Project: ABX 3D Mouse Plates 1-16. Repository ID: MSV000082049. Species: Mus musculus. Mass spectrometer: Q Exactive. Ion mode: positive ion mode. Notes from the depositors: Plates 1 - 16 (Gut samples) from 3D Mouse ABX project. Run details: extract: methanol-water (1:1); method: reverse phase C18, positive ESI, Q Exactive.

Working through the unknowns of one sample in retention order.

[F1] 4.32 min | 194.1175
{"mz_array": [58.066,107.049,135.044,136.047,194.118], "intensity_array": [23,4,77,2,100], "ann": ["C3H8N+","C7H7O+","C8H7O2+","","C11H16NO2+ (precursor)"]}
Tentatively (4-carboxyphenyl)methyl-trimethylazanium, C[N+](C)(C)Cc1ccc(C(=O)O)cc1 (C11H16NO2, [M]+). Confidence 0.58.
Ranked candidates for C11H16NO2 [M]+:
- (4-carboxyphenyl)methyl-trimethylazanium, C[N+](C)(C)Cc1ccc(C(=O)O)cc1 (0.58)
- (3-carboxyphenyl)methyl-trimethylazanium, C[N+](C)(C)Cc1cccc(C(=O)O)c1 (0.06)
- something else (0.36)

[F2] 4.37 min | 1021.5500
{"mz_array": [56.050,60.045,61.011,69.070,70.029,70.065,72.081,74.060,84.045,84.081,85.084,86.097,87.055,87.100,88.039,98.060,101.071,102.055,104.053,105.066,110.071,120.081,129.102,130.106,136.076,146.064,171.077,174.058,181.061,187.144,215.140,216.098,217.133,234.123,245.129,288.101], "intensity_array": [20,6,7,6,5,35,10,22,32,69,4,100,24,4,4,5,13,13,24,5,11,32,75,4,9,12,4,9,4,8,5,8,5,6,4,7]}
Fragments with one fitting formula: 136.076 C8H10NO+, 129.102 C6H13N2O+, 120.081 C8H10N+, 110.071 C5H8N3+, 102.055 C4H8NO2+, 101.071 C4H9N2O+, 87.055 C3H7N2O+, 86.097 C5H12N+, 84.081 C5H10N+, 84.045 C4H6NO+, 74.060 C3H8NO+, 72.081 C4H10N+, 70.065 C4H8N+, 70.029 C3H4NO+, 69.070 C5H9+, 60.045 C2H6NO+, 56.050 C3H6N+.

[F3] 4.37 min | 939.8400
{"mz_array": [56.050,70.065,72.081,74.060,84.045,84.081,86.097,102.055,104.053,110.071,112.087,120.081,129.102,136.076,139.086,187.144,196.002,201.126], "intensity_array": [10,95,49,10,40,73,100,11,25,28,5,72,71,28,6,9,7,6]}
Fragments with one fitting formula: 136.076 C8H10NO+, 129.102 C6H13N2O+, 120.081 C8H10N+, 112.087 C5H10N3+, 110.071 C5H8N3+, 102.055 C4H8NO2+, 86.097 C5H12N+, 84.081 C5H10N+, 84.045 C4H6NO+, 74.060 C3H8NO+, 72.081 C4H10N+, 70.065 C4H8N+, 56.050 C3H6N+.

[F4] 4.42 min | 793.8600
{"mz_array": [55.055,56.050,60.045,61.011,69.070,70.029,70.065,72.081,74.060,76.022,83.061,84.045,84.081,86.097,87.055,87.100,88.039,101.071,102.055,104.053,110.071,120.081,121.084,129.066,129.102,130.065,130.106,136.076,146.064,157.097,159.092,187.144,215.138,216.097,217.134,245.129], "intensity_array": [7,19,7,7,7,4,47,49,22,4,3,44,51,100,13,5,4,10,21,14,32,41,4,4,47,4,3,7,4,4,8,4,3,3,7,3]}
Fragments with one fitting formula: 159.092 C10H11N2+, 136.076 C8H10NO+, 129.102 C6H13N2O+, 120.081 C8H10N+, 110.071 C5H8N3+, 102.055 C4H8NO2+, 101.071 C4H9N2O+, 87.055 C3H7N2O+, 86.097 C5H12N+, 84.081 C5H10N+, 84.045 C4H6NO+, 74.060 C3H8NO+, 72.081 C4H10N+, 70.065 C4H8N+, 69.070 C5H9+, 60.045 C2H6NO+, 56.050 C3H6N+, 55.055 C4H7+.

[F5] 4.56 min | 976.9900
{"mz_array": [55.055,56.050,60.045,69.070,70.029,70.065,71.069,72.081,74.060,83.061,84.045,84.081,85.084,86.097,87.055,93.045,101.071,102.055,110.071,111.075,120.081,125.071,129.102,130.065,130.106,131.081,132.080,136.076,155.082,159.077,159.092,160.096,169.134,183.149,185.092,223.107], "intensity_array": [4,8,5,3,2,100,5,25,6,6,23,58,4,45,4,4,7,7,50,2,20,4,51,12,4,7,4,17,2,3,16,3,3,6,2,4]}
Fragments with one fitting formula: 159.092 C10H11N2+, 136.076 C8H10NO+, 131.081 C5H11N2O2+, 130.065 C9H8N+, 129.102 C6H13N2O+, 120.081 C8H10N+, 110.071 C5H8N3+, 102.055 C4H8NO2+, 101.071 C4H9N2O+, 86.097 C5H12N+, 84.081 C5H10N+, 84.045 C4H6NO+, 83.061 C4H7N2+, 74.060 C3H8NO+, 72.081 C4H10N+, 70.065 C4H8N+, 60.045 C2H6NO+, 56.050 C3H6N+.

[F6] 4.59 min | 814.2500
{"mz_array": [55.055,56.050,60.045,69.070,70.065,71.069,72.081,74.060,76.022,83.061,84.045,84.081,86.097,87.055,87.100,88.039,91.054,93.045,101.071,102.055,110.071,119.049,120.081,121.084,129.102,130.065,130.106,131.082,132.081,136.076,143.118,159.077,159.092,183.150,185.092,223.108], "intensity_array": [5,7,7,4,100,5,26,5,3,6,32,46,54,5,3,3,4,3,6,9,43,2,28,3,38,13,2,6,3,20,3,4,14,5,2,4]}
Fragments with one fitting formula: 159.092 C10H11N2+, 136.076 C8H10NO+, 131.082 C5H11N2O2+, 130.065 C9H8N+, 129.102 C6H13N2O+, 120.081 C8H10N+, 110.071 C5H8N3+, 102.055 C4H8NO2+, 101.071 C4H9N2O+, 87.055 C3H7N2O+, 86.097 C5H12N+, 84.081 C5H10N+, 84.045 C4H6NO+, 83.061 C4H7N2+, 74.060 C3H8NO+, 72.081 C4H10N+, 70.065 C4H8N+, 60.045 C2H6NO+, 56.050 C3H6N+.

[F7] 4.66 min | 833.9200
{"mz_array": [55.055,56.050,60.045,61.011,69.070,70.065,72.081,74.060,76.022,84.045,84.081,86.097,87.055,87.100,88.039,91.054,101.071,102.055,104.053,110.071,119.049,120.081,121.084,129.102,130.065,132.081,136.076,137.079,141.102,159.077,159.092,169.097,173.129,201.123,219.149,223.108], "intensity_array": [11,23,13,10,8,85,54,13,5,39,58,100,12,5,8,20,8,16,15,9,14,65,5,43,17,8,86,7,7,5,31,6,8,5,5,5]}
Fragments with one fitting formula: 173.129 C8H17N2O2+, 169.097 C8H13N2O2+, 159.092 C10H11N2+, 159.077 C6H11N2O3+, 141.102 C7H13N2O+, 136.076 C8H10NO+, 132.081 C9H10N+, 130.065 C9H8N+, 129.102 C6H13N2O+, 120.081 C8H10N+, 110.071 C5H8N3+, 102.055 C4H8NO2+, 101.071 C4H9N2O+, 91.054 C7H7+, 88.039 C3H6NO2+, 87.055 C3H7N2O+, 86.097 C5H12N+, 84.081 C5H10N+, 84.045 C4H6NO+, 74.060 C3H8NO+, 72.081 C4H10N+, 70.065 C4H8N+, 69.070 C5H9+, 60.045 C2H6NO+, 56.050 C3H6N+, 55.055 C4H7+.

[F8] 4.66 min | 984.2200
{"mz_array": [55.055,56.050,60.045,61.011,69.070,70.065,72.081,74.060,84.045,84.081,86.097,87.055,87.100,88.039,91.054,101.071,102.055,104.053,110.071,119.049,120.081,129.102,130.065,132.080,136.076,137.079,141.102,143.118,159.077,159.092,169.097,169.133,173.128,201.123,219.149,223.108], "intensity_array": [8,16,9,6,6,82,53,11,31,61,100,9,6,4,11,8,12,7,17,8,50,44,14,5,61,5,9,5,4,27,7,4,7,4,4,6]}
Fragments with one fitting formula: 173.128 C8H17N2O2+, 169.097 C8H13N2O2+, 159.092 C10H11N2+, 141.102 C7H13N2O+, 136.076 C8H10NO+, 132.080 C9H10N+, 130.065 C9H8N+, 129.102 C6H13N2O+, 120.081 C8H10N+, 110.071 C5H8N3+, 102.055 C4H8NO2+, 101.071 C4H9N2O+, 91.054 C7H7+, 87.055 C3H7N2O+, 86.097 C5H12N+, 84.081 C5H10N+, 84.045 C4H6NO+, 74.060 C3H8NO+, 72.081 C4H10N+, 70.065 C4H8N+, 69.070 C5H9+, 60.045 C2H6NO+, 56.050 C3H6N+, 55.055 C4H7+.

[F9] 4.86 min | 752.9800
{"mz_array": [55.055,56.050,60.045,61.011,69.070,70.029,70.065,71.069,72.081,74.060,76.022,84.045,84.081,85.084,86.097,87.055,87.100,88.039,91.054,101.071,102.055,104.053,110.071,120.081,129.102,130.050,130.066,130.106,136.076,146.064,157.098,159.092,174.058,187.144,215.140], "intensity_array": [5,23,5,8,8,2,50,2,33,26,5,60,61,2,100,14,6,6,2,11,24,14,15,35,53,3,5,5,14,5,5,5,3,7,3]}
Fragments with one fitting formula: 136.076 C8H10NO+, 130.066 C9H8N+, 129.102 C6H13N2O+, 120.081 C8H10N+, 110.071 C5H8N3+, 102.055 C4H8NO2+, 101.071 C4H9N2O+, 88.039 C3H6NO2+, 87.055 C3H7N2O+, 86.097 C5H12N+, 84.081 C5H10N+, 84.045 C4H6NO+, 74.060 C3H8NO+, 72.081 C4H10N+, 70.065 C4H8N+, 69.070 C5H9+, 60.045 C2H6NO+, 56.050 C3H6N+, 55.055 C4H7+.

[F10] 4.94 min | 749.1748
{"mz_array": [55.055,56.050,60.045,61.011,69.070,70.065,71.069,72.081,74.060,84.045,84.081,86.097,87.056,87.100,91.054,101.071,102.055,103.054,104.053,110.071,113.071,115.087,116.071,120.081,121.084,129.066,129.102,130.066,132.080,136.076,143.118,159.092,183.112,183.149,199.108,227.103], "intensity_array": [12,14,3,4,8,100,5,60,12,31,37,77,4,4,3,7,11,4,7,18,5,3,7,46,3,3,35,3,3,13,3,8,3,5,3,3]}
Fragments with one fitting formula: 159.092 C10H11N2+, 136.076 C8H10NO+, 129.102 C6H13N2O+, 120.081 C8H10N+, 116.071 C5H10NO2+, 113.071 C5H9N2O+, 110.071 C5H8N3+, 102.055 C4H8NO2+, 101.071 C4H9N2O+, 86.097 C5H12N+, 84.081 C5H10N+, 84.045 C4H6NO+, 74.060 C3H8NO+, 72.081 C4H10N+, 70.065 C4H8N+, 69.070 C5H9+, 56.050 C3H6N+, 55.055 C4H7+.

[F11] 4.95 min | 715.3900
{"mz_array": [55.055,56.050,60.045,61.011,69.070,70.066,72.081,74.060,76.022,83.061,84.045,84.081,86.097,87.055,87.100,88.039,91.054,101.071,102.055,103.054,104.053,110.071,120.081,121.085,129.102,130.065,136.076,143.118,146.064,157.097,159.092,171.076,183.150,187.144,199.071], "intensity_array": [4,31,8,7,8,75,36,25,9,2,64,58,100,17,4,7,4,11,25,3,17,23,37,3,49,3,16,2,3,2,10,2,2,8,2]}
Fragments with one fitting formula: 159.092 C10H11N2+, 136.076 C8H10NO+, 129.102 C6H13N2O+, 120.081 C8H10N+, 110.071 C5H8N3+, 102.055 C4H8NO2+, 101.071 C4H9N2O+, 88.039 C3H6NO2+, 87.055 C3H7N2O+, 86.097 C5H12N+, 84.081 C5H10N+, 84.045 C4H6NO+, 74.060 C3H8NO+, 72.081 C4H10N+, 70.066 C4H8N+, 69.070 C5H9+, 60.045 C2H6NO+, 56.050 C3H6N+.

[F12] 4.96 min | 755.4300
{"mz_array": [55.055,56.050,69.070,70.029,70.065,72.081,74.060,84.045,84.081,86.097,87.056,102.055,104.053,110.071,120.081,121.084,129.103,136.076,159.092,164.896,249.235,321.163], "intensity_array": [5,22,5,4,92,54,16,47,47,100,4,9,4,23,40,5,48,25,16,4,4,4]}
Fragments with one fitting formula: 159.092 C10H11N2+, 136.076 C8H10NO+, 129.103 C6H13N2O+, 120.081 C8H10N+, 110.071 C5H8N3+, 102.055 C4H8NO2+, 86.097 C5H12N+, 84.081 C5H10N+, 84.045 C4H6NO+, 74.060 C3H8NO+, 72.081 C4H10N+, 70.065 C4H8N+, 69.070 C5H9+, 56.050 C3H6N+, 55.055 C4H7+.

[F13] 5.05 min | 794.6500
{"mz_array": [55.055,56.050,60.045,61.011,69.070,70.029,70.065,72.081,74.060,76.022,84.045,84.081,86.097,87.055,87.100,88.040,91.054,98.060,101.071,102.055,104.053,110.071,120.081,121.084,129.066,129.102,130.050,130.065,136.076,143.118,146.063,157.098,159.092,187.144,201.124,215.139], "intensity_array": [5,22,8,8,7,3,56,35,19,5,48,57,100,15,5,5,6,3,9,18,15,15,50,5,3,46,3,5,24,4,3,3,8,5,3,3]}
Fragments with one fitting formula: 159.092 C10H11N2+, 136.076 C8H10NO+, 129.102 C6H13N2O+, 120.081 C8H10N+, 110.071 C5H8N3+, 102.055 C4H8NO2+, 101.071 C4H9N2O+, 91.054 C7H7+, 87.055 C3H7N2O+, 86.097 C5H12N+, 84.081 C5H10N+, 84.045 C4H6NO+, 74.060 C3H8NO+, 72.081 C4H10N+, 70.065 C4H8N+, 69.070 C5H9+, 60.045 C2H6NO+, 56.050 C3H6N+, 55.055 C4H7+.

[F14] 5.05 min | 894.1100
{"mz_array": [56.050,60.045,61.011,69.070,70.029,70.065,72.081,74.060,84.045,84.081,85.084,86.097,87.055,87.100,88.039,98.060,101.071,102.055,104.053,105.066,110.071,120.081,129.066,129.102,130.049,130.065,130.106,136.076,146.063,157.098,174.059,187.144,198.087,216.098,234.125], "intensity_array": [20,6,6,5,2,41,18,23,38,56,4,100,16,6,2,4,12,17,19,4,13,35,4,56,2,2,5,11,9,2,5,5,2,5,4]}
Fragments with one fitting formula: 136.076 C8H10NO+, 129.102 C6H13N2O+, 120.081 C8H10N+, 110.071 C5H8N3+, 102.055 C4H8NO2+, 101.071 C4H9N2O+, 87.055 C3H7N2O+, 86.097 C5H12N+, 84.081 C5H10N+, 84.045 C4H6NO+, 74.060 C3H8NO+, 72.081 C4H10N+, 70.065 C4H8N+, 60.045 C2H6NO+, 56.050 C3H6N+.

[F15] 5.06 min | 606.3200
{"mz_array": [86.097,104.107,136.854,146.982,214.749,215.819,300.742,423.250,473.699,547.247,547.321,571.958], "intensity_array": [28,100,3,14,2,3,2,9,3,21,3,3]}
Mass differences fit C3H9N to 547.247. Fragments with one fitting formula: 104.107 C5H14NO+, 86.097 C5H12N+.

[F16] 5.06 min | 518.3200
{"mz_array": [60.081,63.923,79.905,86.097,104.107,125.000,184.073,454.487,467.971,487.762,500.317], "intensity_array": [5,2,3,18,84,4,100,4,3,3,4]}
Ranked ion formulas (unconfirmed): C24H50NNaO7P+ (score 0.19, explains 72%). Fragments with one fitting formula: 104.107 C5H14NO+, 86.097 C5H12N+.
